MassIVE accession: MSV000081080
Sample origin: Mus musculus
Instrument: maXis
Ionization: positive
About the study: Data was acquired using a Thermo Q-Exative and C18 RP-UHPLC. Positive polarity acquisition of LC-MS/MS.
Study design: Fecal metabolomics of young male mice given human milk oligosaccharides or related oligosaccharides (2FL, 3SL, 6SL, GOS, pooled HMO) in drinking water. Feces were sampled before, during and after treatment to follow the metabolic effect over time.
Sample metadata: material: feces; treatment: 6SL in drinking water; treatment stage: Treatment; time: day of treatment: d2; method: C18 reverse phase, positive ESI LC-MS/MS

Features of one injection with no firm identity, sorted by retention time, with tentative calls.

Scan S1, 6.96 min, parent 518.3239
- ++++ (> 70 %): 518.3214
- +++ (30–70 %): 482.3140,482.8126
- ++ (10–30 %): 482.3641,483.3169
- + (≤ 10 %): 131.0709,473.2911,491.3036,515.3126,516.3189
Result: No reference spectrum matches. No formula scored well.

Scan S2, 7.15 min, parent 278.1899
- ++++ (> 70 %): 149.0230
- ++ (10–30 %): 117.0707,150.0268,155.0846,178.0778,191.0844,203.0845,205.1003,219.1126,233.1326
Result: Composition C20H24N+; not identified further. Much of the strong signal is not assigned to this ion.

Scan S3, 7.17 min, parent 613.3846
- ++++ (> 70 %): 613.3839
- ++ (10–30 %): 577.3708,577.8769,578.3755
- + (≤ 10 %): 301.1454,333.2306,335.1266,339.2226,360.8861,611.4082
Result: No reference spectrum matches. No formula scored well.

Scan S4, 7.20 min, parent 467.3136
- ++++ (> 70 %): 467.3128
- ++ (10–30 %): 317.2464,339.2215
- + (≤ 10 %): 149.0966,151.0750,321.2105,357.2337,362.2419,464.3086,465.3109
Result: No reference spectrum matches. No formula scored well. By mass alone: 149.0966 C10H13O+.

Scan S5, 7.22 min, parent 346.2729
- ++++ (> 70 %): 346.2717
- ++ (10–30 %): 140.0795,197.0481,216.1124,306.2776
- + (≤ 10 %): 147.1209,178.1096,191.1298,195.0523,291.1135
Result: Tentative composition C20H37NNaO2+. This scan alone may not settle the call.

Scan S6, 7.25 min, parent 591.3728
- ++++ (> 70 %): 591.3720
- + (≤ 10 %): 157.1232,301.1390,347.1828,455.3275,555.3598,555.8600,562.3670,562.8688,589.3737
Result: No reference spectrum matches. No formula scored well. By mass alone: 157.1232 C9H17O2+.

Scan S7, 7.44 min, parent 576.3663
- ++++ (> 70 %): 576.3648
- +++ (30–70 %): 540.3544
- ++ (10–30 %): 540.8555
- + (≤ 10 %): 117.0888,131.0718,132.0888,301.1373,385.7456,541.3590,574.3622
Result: Tentative composition C29H55NO8P+.

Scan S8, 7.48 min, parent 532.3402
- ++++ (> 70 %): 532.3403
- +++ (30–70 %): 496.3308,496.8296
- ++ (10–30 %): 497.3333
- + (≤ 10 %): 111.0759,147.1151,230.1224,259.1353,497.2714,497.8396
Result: Tentative composition C27H51NO7P+.
